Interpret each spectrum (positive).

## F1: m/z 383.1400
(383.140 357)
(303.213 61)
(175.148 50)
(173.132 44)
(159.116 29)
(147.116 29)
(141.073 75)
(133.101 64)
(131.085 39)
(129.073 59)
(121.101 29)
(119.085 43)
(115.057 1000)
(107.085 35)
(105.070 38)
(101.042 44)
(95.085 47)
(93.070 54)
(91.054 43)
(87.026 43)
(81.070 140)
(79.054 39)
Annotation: Fragments with one fitting formula: 93.070 C7H9+, 81.070 C6H9+. No formula scored well. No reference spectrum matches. Retention 527 s.

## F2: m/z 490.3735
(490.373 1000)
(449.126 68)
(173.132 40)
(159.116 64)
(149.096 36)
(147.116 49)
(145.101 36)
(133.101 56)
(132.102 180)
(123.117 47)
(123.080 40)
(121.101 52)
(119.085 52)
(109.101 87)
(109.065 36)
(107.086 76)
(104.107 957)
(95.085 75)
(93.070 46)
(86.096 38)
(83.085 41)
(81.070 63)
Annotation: [M+H]+ of C26H51NO7; a weak lead is LDGCC 16:0, CCCCCCCCCCCCCCCC(=O)OCC(O)COC(OCC[N+](C)(C)C)C(=O)[O-] or something close to it. Confidence 0.68. Retention 638 s.
Possible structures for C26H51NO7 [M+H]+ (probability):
LDGCC 16:0, CCCCCCCCCCCCCCCC(=O)OCC(O)COC(OCC[N+](C)(C)C)C(=O)[O-], p=68%
something else, p=32%

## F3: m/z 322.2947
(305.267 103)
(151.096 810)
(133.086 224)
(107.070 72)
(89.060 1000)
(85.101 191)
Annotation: Losses from the precursor: NH3 to 305.267. [M+NH4]+ of C17H36O4; a weak lead is 2-[2-(2-undecoxyethoxy)ethoxy]ethanol, CCCCCCCCCCCOCCOCCOCCO or something close to it. Class: Organooxygen compounds. Confidence 0.69. Retention 637 s.
Possible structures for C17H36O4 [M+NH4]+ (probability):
2-[2-(2-undecoxyethoxy)ethoxy]ethanol, CCCCCCCCCCCOCCOCCOCCO, p=69%
2-[2-[2-(9-methyldecoxy)ethoxy]ethoxy]ethanol, CC(C)CCCCCCCCOCCOCCOCCO, p=7%
something else, p=24%

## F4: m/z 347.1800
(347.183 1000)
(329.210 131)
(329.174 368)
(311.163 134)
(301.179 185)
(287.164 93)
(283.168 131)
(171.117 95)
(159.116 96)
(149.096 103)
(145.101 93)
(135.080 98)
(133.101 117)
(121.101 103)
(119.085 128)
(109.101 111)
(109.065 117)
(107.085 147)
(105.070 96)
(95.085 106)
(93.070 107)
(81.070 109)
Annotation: Fragments with one fitting formula: 119.085 C9H11+, 109.101 C8H13+, 109.065 C7H9O+, 107.085 C8H11+, 81.070 C6H9+. No formula scored well. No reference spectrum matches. Retention 520 s.

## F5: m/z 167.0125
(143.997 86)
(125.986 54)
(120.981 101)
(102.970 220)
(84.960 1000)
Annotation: Reads as inorganic or metal-containing ion. Confidence 0.80. Retention 521 s.

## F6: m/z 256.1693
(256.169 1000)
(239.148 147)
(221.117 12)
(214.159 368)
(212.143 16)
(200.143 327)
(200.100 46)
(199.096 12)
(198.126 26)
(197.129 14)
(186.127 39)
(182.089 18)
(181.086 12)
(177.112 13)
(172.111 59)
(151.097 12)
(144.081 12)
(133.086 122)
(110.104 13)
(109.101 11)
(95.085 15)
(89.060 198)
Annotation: Losses from the precursor: C2H2O to 214.159. Ion formula probably C17H22NO+. This scan alone may not settle the call. Confidence 0.76. Retention 632 s.

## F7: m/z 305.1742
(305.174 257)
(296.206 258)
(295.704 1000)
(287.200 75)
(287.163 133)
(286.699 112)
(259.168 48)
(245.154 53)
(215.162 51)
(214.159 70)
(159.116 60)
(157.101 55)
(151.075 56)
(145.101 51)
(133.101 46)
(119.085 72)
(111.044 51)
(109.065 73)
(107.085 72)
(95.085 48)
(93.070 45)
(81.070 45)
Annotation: Losses from the precursor: H2O to 287.163. The ion is C18H25O4+. This scan alone may not settle the call. Some main peaks are unassigned, so the spectrum may be mixed. Retention 504 s.

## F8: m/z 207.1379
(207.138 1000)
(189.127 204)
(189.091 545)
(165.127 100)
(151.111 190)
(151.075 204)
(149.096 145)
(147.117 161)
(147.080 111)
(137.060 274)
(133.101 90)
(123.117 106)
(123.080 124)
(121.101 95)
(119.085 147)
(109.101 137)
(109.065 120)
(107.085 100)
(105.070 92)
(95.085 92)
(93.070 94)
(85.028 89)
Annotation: Losses from the precursor: H2O to 189.127, C2H2O to 165.127, C4H8 to 151.075, C2H4O2 to 147.117. The ion is C13H19O2+. Confidence 1.00. Retention 502 s.

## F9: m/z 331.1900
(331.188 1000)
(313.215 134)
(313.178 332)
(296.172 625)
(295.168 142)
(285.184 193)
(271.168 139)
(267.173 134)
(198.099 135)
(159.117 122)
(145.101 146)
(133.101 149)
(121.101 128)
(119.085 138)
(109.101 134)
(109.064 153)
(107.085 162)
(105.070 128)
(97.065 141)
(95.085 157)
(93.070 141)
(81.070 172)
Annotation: Losses from the precursor: 2 H2O to 295.168, CH2O2 to 285.184, C2H4O2 to 271.168, CH2O2 + H2O to 267.173. Fragments with one fitting formula: 109.064 C7H9O+, 107.085 C8H11+, 95.085 C7H11+, 93.070 C7H9+, 81.070 C6H9+. No formula scored well. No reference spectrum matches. Retention 577 s.

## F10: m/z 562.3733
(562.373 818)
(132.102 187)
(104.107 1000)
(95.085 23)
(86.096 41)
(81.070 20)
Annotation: [M+H]+ of C32H51NO7; a weak lead is LDGCC 22:6, CCC=CCC=CCC=CCC=CCC=CCC=CCCC(=O)OCC(O)COC(OCC[N+](C)(C)C)C(=O)[O-] or something close to it. Class: Glycerolipids. Confidence 0.67. Retention 611 s.
Possible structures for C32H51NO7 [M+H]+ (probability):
LDGCC 22:6, CCC=CCC=CCC=CCC=CCC=CCC=CCCC(=O)OCC(O)COC(OCC[N+](C)(C)C)C(=O)[O-], p=67%
CCC=CCC=CCC=CCC=CCC=CCC=CCCC(=O)OC(CO)COC(OCC[N+](C)(C)C)C(=O)[O-] (in silico), p=3%
something else, p=30%

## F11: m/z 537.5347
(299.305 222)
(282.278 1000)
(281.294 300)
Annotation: [M+H]+ of C34H68N2O2; probably N-[2-(hexadecanoylamino)ethyl]hexadecanamide, CCCCCCCCCCCCCCCC(=O)NCCNC(=O)CCCCCCCCCCCCCCC or a near isomer. Class: Fatty Acyls. Confidence 0.73. Retention 647 s.
Possible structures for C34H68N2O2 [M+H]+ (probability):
N-[2-(hexadecanoylamino)ethyl]hexadecanamide, CCCCCCCCCCCCCCCC(=O)NCCNC(=O)CCCCCCCCCCCCCCC, p=73%
2-hexyl-N-[2-(2-hexyldecanoylamino)ethyl]decanamide, CCCCCCCCC(CCCCCC)C(=O)NCCNC(=O)C(CCCCCC)CCCCCCCC, p=4%
something else, p=23%

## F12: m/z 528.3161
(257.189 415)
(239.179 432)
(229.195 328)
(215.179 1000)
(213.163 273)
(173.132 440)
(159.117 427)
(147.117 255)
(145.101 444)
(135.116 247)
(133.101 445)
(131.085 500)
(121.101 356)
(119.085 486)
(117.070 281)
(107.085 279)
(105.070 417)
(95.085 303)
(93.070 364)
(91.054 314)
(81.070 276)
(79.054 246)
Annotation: Ion formula probably C27H46NO9+. Confidence 0.60. Retention 579 s.

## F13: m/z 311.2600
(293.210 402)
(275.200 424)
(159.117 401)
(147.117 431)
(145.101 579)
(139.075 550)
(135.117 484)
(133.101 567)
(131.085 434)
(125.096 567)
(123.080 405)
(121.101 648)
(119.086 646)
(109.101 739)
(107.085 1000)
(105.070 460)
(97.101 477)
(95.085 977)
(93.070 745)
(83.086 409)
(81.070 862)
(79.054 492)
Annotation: Fragments with one fitting formula: 109.101 C8H13+, 107.085 C8H11+, 95.085 C7H11+, 93.070 C7H9+, 81.070 C6H9+. No formula scored well. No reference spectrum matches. Retention 594 s.

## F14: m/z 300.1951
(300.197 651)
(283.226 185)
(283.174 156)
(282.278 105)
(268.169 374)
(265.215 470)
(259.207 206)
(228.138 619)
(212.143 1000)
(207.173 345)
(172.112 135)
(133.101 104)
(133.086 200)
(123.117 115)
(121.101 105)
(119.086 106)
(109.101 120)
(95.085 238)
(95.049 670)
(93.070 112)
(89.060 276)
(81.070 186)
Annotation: Losses from the precursor: CH4O to 268.169. C19H26NO2+; most likely C19H25NO2 as [M+H]+. No structure assigned. Class: Indoles and derivatives. This scan alone may not settle the call. Confidence 0.70. Retention 628 s.

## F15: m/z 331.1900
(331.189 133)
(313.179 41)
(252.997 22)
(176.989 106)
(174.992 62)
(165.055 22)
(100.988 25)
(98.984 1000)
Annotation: The ion is C20H27O4+. This scan alone may not settle the call. Some main peaks are unassigned, so the spectrum may be mixed. Retention 556 s.

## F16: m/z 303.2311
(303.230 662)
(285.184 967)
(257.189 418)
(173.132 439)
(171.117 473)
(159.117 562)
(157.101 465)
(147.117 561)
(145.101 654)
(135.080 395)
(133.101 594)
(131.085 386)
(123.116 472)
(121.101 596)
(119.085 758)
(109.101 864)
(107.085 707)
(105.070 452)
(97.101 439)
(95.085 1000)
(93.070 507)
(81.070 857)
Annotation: Losses from the precursor: C2H6O to 257.189. C20H31O2+; most likely C20H30O2 as [M+H]+. No structure assigned. Confidence 0.71. Retention 599 s.
Possible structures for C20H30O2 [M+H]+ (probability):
Norethandrolone, CCC1(O)CCC2C3CCC4=CC(=O)CCC4C3CCC21C, p=12%
7alpha-hydroxydehydroabietinol, CC(C)c1ccc2c(c1)C(O)CC1C(C)(CO)CCCC21C, p=4%
C=C1C2CCC3C4(C=O)CCCC(C)(C)C4CCC3(C2)C1O, p=4%
3-hydroxyretinol, CC(C=CC1=C(C)CC(O)CC1(C)C)=CC=CC(C)=CCO, p=3%
something else, p=77%

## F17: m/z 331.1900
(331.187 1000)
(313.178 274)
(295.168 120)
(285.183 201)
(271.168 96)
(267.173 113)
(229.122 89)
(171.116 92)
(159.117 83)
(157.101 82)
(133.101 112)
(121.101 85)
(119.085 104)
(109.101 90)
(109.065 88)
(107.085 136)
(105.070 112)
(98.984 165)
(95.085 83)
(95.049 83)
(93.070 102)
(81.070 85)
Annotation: Losses from the precursor: 2 H2O to 295.168, CH2O2 to 285.183, C2H4O2 to 271.168, CH2O2 + H2O to 267.173. Fragments with one fitting formula: 171.116 C13H15+, 119.085 C9H11+, 107.085 C8H11+, 105.070 C8H9+, 93.070 C7H9+. No formula scored well. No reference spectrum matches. Retention 562 s.

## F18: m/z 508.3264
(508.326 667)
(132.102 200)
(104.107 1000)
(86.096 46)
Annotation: [M+H]+ of C28H45NO7; probably CCC=CCC=CCC=CCC=CCC=CCC(=O)OCC(O)COC(OCC[N+](C)(C)C)C(=O)[O-] or a near isomer. Confidence 0.71. Retention 575 s.
Possible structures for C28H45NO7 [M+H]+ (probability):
CCC=CCC=CCC=CCC=CCC=CCC(=O)OCC(O)COC(OCC[N+](C)(C)C)C(=O)[O-], p=71%
something else, p=29%

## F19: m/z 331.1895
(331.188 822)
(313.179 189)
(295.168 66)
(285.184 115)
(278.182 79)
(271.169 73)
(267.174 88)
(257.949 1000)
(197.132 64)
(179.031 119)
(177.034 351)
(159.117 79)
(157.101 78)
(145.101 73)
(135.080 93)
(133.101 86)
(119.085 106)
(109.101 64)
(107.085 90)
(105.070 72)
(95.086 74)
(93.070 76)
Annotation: Losses from the precursor: H2O to 313.179, CH2O2 to 285.184. The ion is C20H27O4+. Retention 521 s.

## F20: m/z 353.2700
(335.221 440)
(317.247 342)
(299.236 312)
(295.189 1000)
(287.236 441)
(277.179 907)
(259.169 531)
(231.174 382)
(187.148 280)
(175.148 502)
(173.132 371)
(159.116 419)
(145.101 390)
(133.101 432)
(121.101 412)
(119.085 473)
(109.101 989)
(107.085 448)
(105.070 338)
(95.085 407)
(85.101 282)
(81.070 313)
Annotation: C21H37O4+; most likely C21H36O4 as [M+H]+. No structure assigned. This scan alone may not settle the call. Confidence 0.86. Retention 590 s.

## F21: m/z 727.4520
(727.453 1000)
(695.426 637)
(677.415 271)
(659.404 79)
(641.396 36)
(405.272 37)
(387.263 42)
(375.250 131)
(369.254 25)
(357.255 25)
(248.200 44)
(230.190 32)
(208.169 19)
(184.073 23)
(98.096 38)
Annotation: Losses from the precursor: CH4O to 695.426. Fragments with one fitting formula: 98.096 C6H12N+. Ranked ion formulas (unconfirmed): C41H63N2O9+ (score 0.35, explains 98%). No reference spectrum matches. Retention 591 s.

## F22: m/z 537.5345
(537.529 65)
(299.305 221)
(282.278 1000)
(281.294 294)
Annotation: [M+H]+ of C34H68N2O2; probably N-[2-(hexadecanoylamino)ethyl]hexadecanamide, CCCCCCCCCCCCCCCC(=O)NCCNC(=O)CCCCCCCCCCCCCCC or a near isomer. Class: Fatty Acyls. Confidence 0.73. Retention 641 s.
Possible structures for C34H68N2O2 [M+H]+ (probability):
N-[2-(hexadecanoylamino)ethyl]hexadecanamide, CCCCCCCCCCCCCCCC(=O)NCCNC(=O)CCCCCCCCCCCCCCC, p=73%
2-hexyl-N-[2-(2-hexyldecanoylamino)ethyl]decanamide, CCCCCCCCC(CCCCCC)C(=O)NCCNC(=O)C(CCCCCC)CCCCCCCC, p=4%
something else, p=23%
